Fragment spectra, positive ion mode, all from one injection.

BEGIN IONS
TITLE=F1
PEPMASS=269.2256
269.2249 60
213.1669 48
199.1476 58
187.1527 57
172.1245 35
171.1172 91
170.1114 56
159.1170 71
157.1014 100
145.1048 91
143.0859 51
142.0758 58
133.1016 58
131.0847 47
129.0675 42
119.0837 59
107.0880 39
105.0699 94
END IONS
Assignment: The ion is C20H29+. Eluted at 87 s. CE 20.

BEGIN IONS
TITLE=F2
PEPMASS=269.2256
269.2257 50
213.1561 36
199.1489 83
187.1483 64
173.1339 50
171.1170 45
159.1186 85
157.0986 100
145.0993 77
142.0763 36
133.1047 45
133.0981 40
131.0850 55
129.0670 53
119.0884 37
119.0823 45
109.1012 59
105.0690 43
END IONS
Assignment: Ion formula probably C20H29+. Some main peaks are unassigned, so the spectrum may be mixed. Eluted at 86 s. CE 20.

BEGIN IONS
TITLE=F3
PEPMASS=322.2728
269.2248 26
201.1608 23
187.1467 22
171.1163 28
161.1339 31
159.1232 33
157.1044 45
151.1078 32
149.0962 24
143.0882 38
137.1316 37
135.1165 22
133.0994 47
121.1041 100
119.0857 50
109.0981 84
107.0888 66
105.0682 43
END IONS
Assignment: Ion formula probably C20H36NO2+. Some main peaks are unassigned, so the spectrum may be mixed. Eluted at 85 s. CE 20.

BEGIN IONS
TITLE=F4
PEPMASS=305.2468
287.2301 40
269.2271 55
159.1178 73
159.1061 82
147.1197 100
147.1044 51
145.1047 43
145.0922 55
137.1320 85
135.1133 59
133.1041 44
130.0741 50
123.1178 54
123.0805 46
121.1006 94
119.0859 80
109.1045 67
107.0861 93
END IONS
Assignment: Mass differences fit 2 H2O to 269.2271. The ion is C20H33O2+. Some main peaks are unassigned, so the spectrum may be mixed. Eluted at 83 s. CE 20.

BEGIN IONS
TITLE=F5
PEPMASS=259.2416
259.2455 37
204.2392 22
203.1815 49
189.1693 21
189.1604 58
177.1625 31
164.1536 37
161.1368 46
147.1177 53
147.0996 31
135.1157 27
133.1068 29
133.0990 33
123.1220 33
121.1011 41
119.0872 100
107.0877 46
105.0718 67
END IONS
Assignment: Mass differences fit C4H8 to 203.1815. Ion formula probably C19H31+. Some main peaks are unassigned, so the spectrum may be mixed. Eluted at 87 s. CE 20.

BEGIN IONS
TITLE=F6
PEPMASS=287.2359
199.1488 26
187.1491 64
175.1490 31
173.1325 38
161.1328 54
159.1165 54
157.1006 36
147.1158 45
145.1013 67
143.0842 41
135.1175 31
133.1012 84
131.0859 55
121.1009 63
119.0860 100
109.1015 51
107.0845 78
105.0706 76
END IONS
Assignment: The ion is C20H31O+. A better scan would help confirm this. Eluted at 84 s. CE 20.

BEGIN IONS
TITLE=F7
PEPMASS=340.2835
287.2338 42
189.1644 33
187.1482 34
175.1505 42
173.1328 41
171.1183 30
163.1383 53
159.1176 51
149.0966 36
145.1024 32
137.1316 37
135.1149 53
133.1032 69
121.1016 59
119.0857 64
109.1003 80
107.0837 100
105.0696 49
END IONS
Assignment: The ion is C20H38NO3+. Eluted at 85 s. CE 20.

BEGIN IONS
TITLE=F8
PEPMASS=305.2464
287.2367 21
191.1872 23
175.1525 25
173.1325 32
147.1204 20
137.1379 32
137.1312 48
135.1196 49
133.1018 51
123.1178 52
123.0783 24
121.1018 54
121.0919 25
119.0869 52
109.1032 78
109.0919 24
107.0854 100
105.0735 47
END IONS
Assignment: Mass differences fit H2O to 287.2367. The ion is C20H33O2+. Some main peaks are unassigned, so the spectrum may be mixed. Eluted at 87 s. CE 20.

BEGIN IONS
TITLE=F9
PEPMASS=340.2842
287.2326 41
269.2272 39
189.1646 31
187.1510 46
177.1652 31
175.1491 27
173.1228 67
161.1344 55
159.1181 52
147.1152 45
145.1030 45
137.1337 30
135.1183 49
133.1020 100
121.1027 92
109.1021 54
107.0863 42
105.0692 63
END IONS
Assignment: Ion formula probably C20H38NO3+. Eluted at 84 s. CE 20.

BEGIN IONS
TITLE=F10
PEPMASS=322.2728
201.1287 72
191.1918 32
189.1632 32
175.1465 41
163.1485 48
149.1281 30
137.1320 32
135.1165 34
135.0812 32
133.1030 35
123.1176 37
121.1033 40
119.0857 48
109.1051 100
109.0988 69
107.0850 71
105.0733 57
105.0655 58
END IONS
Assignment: Ion formula probably C20H36NO2+. Some main peaks are unassigned, so the spectrum may be mixed. Eluted at 86 s. CE 20.

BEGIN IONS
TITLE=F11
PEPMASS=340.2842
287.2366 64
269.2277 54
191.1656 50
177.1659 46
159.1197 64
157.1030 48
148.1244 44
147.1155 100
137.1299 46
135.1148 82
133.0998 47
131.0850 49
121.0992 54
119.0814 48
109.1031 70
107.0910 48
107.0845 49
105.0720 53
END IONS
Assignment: Ion formula probably C20H38NO3+. Some main peaks are unassigned, so the spectrum may be mixed. Eluted at 83 s. CE 20.

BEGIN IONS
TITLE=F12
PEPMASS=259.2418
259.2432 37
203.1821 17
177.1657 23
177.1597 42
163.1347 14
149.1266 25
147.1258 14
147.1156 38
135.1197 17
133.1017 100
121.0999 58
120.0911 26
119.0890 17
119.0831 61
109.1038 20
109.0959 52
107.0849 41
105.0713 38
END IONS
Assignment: Ion formula probably C19H31+. Some main peaks are unassigned, so the spectrum may be mixed. Eluted at 85 s. CE 20.

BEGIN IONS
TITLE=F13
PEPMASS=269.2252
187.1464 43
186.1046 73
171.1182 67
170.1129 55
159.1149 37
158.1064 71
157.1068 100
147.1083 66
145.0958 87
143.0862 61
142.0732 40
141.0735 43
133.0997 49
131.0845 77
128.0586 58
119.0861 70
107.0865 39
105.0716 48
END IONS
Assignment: Ion formula probably C20H29+. Some main peaks are unassigned, so the spectrum may be mixed. Eluted at 83 s. CE 20.

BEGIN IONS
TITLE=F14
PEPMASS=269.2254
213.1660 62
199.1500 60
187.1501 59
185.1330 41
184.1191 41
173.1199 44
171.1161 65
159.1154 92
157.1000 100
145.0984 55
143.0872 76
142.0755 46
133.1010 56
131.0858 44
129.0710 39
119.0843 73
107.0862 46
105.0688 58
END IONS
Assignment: By mass alone: 107.0862 C8H11+. Tentative formulas, best first: C20H29+ (score 0.77, explains 78%). Eluted at 84 s. CE 20.

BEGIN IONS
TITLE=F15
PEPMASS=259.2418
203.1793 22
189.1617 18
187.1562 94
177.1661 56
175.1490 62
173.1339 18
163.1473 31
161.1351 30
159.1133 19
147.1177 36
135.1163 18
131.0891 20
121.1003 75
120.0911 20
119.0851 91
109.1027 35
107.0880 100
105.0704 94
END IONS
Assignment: Mass differences fit C4H8 to 203.1793. The ion is C19H31+. Eluted at 86 s. CE 20.

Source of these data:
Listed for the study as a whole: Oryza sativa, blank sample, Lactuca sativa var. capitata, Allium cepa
Instrument: Waters Xevo G2 Q-Tof
This injection: tissue: leaf, stem; organism: Stevia rebaudiana; growth med: soil (promix and vermiculite)
Study: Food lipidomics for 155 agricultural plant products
